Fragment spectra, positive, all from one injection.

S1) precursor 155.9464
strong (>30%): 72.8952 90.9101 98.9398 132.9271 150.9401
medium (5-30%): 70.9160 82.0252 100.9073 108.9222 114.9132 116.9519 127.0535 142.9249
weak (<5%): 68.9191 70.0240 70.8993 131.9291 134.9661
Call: Likely inorganic or metal-containing ion. Confidence 0.80. tR 595 s.

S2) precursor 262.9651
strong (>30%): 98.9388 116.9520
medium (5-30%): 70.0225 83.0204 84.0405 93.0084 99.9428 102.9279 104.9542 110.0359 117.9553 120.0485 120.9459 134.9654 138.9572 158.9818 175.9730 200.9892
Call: Likely inorganic or metal-containing ion. Confidence 0.80. tR 593 s.

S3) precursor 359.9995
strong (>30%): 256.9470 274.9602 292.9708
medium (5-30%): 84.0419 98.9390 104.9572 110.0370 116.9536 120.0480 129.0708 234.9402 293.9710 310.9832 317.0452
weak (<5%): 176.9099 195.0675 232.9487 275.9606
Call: Likely inorganic or metal-containing ion. Confidence 0.80. tR 583 s.

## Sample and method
Organism or sample type: Paenibacillus
Mass spectrometer: impact HD
Study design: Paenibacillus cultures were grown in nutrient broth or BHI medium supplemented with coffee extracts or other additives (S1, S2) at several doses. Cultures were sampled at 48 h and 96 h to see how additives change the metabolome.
Medium: Nutrient Broth
Time: 96 h
Material: bacterial culture extract
Dataset: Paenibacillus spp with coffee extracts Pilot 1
